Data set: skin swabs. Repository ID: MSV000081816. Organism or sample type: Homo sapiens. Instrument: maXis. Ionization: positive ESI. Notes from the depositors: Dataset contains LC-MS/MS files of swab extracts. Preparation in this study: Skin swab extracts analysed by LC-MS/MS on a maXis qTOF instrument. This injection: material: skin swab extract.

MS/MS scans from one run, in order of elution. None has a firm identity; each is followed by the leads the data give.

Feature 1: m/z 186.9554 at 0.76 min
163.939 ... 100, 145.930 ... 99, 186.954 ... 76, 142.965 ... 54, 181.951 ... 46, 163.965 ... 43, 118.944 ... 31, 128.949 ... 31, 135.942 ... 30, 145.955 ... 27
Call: Likely inorganic or metal-containing ion. This scan alone may not settle the call. (p = 0.78)

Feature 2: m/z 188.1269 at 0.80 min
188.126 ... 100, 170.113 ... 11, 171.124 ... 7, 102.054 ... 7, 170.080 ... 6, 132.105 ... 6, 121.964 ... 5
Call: Best ion formula, uncertain: C9H18NO3+. This scan alone may not settle the call.

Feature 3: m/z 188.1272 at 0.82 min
188.127 ... 100 "C9H18NO3+ precursor", 170.117 ... 14 "C9H16NO2+ (H2O lost)", 182.711 ... 2
Call: Composition C9H18NO3+; not identified further. This scan alone may not settle the call. (p = 0.98)

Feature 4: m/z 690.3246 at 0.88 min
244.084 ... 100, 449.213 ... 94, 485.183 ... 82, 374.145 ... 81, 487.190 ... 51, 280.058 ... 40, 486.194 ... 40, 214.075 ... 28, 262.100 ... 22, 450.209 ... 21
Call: Formula candidates: C39H48NO10+ (score 0.13, explains 95%).

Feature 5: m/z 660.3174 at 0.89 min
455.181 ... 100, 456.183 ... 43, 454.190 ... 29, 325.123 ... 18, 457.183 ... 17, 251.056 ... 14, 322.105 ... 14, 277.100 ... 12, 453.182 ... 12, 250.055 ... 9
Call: Formula candidates: C38H46NO9+ (score 0.11, explains 96%).

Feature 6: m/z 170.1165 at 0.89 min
170.116 ... 100 "C9H16NO2+ precursor", 95.049 ... 17 "C6H7O+ (C3H9NO lost)", 151.045 ... 7, 152.108 ... 4 "C9H14NO+ (H2O lost)"
Call: Likely formula C9H15NO2 ([M+H]+, ion C9H16NO2+). (p = 0.80).
Ranked candidates for C9H15NO2 [M+H]+: N-(3-hydroxypropyl)hexa-2,4-dienamide, CC=CC=CC(=O)NCCCO (0.18); other (0.82)

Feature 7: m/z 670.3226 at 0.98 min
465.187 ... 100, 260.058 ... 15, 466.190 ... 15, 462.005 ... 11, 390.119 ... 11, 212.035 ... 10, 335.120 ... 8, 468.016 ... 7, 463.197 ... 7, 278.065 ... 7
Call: Formula candidates: C36H48NO11+ (score 0.11, explains 86%).

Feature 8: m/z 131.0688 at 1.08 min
113.058 ... 100 "C6H9O2+ (H2O lost)", 131.068 ... 20, 86.094 ... 18, 113.965 ... 12
Call: Likely formula C6H10O3 ([M+H]+, ion C6H11O3+). This scan alone may not settle the call. (p = 0.74).
Ranked candidates for C6H10O3 [M+H]+: Mevalolactone, CC1(O)CCOC(=O)C1 (0.24); 2-hydroxy-2,4-dimethyloxolan-3-one, CC1COC(C)(O)C1=O (0.04); other (0.72)

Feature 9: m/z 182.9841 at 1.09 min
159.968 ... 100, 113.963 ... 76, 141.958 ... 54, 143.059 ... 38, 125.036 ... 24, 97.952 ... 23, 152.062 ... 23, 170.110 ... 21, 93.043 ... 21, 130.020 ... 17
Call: Likely inorganic or metal-containing ion. This scan alone may not settle the call. (p = 0.78)

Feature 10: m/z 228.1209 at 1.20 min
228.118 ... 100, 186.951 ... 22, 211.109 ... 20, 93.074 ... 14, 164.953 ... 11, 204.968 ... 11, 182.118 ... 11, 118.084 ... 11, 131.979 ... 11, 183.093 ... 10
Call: Best ion formula, uncertain: C9H19NNaO4+. This ion alone may not settle the call.

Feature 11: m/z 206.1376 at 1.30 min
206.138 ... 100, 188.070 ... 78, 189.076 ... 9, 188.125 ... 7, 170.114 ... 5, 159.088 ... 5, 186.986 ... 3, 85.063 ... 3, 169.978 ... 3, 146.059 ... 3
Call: Best ion formula, uncertain: C9H20NO4+.

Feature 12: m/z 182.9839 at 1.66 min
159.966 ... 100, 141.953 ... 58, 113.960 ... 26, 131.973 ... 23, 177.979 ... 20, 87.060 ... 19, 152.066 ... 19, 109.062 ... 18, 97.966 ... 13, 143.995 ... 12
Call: Likely inorganic or metal-containing ion. (p = 0.80)

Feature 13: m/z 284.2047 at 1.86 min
239.151 ... 100 "C10H23O6+ (C2H7N lost)", 119.070 ... 11 "C5H11O3+", 167.006 ... 10, 239.114 ... 10, 241.172 ... 9, 266.261 ... 9, 239.215 ... 8, 134.070 ... 8, 228.113 ... 8, 184.976 ... 7
Call: Likely formula C12H26O6 ([M+NH4]+, ion C12H30NO6+). Likely class: Organooxygen compounds. This scan alone may not settle the call. (p = 0.85).
Ranked candidates for C12H26O6 [M+NH4]+: 3,6,9,12,15-Pentaoxaheptadecan-1-ol, CCOCCOCCOCCOCCOCCO (0.44); other (0.56)

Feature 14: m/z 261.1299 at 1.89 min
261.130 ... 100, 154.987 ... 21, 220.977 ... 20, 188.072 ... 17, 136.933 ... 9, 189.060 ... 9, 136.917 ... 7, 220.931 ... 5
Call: Best ion formula, uncertain: C10H22NaO6+. This ion alone may not settle the call.

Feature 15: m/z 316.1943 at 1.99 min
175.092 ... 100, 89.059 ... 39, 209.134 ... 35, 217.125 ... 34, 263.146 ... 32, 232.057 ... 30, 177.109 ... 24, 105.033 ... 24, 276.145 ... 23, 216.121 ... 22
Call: Best ion formula, uncertain: C19H26NO3+. This scan alone may not settle the call. Much of the strong signal is not assigned to this ion.

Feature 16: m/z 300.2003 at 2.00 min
283.174 ... 100 "C12H27O7+ (NH3 lost)", 284.179 ... 20, 133.087 ... 10 "C6H13O3+", 221.139 ... 7 "C10H21O5+ (C2H9NO2 lost)", 107.966 ... 6, 83.086 ... 6 "C6H11+", 95.086 ... 5 "C7H11+", 188.122 ... 5, 89.059 ... 5 "C4H9O2+", 205.041 ... 5
Call: Likely Hexaethylene glycol, OCCOCCOCCOCCOCCOCCO (C12H26O7, [M+NH4]+). Likely class: Organooxygen compounds. (p = 0.90).
Ranked candidates for C12H26O7 [M+NH4]+: Hexaethylene glycol, OCCOCCOCCOCCOCCOCCO (0.90); other (0.10)

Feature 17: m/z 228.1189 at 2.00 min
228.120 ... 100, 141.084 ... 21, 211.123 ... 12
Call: Best ion formula, uncertain: C9H19NNaO4+. This ion alone may not settle the call.

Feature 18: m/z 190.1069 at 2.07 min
144.101 ... 100 "C7H14NO2+ (CH2O2 lost)", 190.104 ... 19, 144.132 ... 12, 167.982 ... 11, 172.089 ... 9, 144.963 ... 8, 118.082 ... 5
Call: Composition C8H16NO4+; not identified further. Likely class: Carboxylic acids and derivatives. This scan alone may not settle the call. (p = 0.98)

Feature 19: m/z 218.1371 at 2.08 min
218.137 ... 100 "C10H20NO4+ precursor", 183.100 ... 20 "C10H15O3+ (H2O + NH3 lost)", 99.077 ... 19, 102.053 ... 18 "C4H8NO2+", 88.071 ... 16, 158.083 ... 13 "C7H12NO3+ (C3H8O lost)", 201.119 ... 11
Call: Best ion formula, uncertain: C10H20NO4+. This scan alone may not settle the call. (p = 0.78)

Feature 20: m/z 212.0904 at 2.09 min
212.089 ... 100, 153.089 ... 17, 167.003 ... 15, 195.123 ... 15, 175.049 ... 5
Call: Composition C8H15NNaO4+; not identified further. This ion alone may not settle the call.

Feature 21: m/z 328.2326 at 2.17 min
328.231 ... 100 "C14H34NO7+ precursor", 283.174 ... 91 "C12H27O7+ (C2H7N lost)", 133.083 ... 11, 284.180 ... 8, 144.077 ... 6, 284.216 ... 5, 310.200 ... 5, 311.141 ... 5, 177.116 ... 5, 174.111 ... 4 "C8H16NO3+"
Call: [M+NH4]+ of C14H30O7; best candidate, uncertain: CCOCCOCCOCCOCCOCCOCCO. Likely class: Organooxygen compounds. This scan alone may not settle the call. (p = 0.57).
Ranked candidates for C14H30O7 [M+NH4]+: CCOCCOCCOCCOCCOCCOCCO (0.57); other (0.43)

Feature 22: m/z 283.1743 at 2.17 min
283.178 ... 100, 133.084 ... 45 "C6H13O3+", 177.111 ... 12 "C8H17O4+", 222.994 ... 8, 103.034 ... 8, 89.058 ... 7 "C4H9O2+", 134.095 ... 7, 90.062 ... 6, 264.061 ... 5, 281.095 ... 5
Call: Tentatively Hexaethylene glycol, OCCOCCOCCOCCOCCOCCO or a related isomer (C12H26O7, [M+H]+). Likely class: Organooxygen compounds. (p = 0.61).
Ranked candidates for C12H26O7 [M+H]+: Hexaethylene glycol, OCCOCCOCCOCCOCCOCCO (0.44); OCCOCCOCCOCCOCCC(O)CO (0.03); other (0.53)

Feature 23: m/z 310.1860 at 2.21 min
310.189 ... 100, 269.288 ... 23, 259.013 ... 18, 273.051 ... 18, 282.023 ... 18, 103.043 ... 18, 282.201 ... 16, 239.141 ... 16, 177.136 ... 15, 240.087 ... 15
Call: Best ion formula, uncertain: C13H28NO7+. This scan alone may not settle the call.

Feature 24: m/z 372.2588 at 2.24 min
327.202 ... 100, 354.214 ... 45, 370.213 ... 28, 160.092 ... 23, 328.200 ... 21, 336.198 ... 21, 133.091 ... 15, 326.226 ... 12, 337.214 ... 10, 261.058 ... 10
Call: Mass differences fit C2H7N to 327.202.

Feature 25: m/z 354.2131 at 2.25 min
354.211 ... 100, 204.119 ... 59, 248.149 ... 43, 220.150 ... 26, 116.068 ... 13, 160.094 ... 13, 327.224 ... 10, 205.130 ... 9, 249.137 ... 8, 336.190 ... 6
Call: Composition C15H32NO8+; not identified further. This scan alone may not settle the call.

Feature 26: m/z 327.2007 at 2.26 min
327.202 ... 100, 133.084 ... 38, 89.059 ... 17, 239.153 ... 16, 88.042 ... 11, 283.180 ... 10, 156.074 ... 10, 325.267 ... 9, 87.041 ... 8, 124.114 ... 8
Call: Likely heptaethylene glycol, OCCOCCOCCOCCOCCOCCOCCO (C14H30O8, [M+H]+).

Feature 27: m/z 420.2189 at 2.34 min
420.220 ... 100 "C17H35NNaO9+ precursor", 233.069 ... 10, 385.220 ... 9, 275.100 ... 7, 173.126 ... 6, 163.036 ... 6, 361.218 ... 6 "C16H34NaO7+ (CHNO2 lost)", 212.094 ... 6 "C10H14NO4+", 209.113 ... 5 "C10H18NaO3+", 375.152 ... 2
Call: Likely formula C17H35NO9 ([M+Na]+, ion C17H35NNaO9+). This ion alone may not settle the call. (p = 0.81)

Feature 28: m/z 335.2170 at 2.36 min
205.155 ... 100 "C9H21N2O3+", 335.215 ... 44 "C15H31N2O6+ precursor", 187.142 ... 21 "C9H19N2O2+", 188.131 ... 18, 75.091 ... 15 "C3H11N2+", 189.135 ... 14, 206.163 ... 11, 102.071 ... 10, 317.221 ... 9, 99.118 ... 8 "C7H15+"
Call: [M+H]+ of C15H30N2O6; best candidate, uncertain: CC(C)(CO)C(O)C(=O)NCCCNC(=O)C(O)C(C)(C)CO. (p = 0.62).
Ranked candidates for C15H30N2O6 [M+H]+: CC(C)(CO)C(O)C(=O)NCCCNC(=O)C(O)C(C)(C)CO (0.62); CC(C)(CO)CC(=O)NCC(O)CNC(=O)C(O)C(C)(C)CO (0.06); other (0.32)

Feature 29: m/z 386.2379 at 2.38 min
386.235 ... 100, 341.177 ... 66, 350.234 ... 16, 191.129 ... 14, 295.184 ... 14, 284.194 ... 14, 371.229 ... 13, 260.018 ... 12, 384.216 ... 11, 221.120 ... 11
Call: Formula candidates: C20H36NO4S+ (score 0.15, explains 69%). Mass differences fit C2H7N to 341.177.

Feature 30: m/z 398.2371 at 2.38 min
248.148 ... 100 "C11H22NO5+", 398.233 ... 79, 204.121 ... 46 "C9H18NO4+", 160.098 ... 37 "C7H14NO3+", 292.177 ... 32 "C13H26NO6+", 336.198 ... 30 "C15H30NO7+ (C2H6O2 lost)", 354.210 ... 26 "C15H32NO8+ (C2H4O lost)", 220.151 ... 22, 371.254 ... 21, 381.219 ... 21
Call: Likely formula C17H35NO9 ([M+H]+, ion C17H36NO9+). This scan alone may not settle the call. (p = 0.88).
Ranked candidates for C17H35NO9 [M+H]+: O=CN(CCOCCOCCOCCO)CCOCCOCCOCCO (in silico) (0.10); other (0.90)
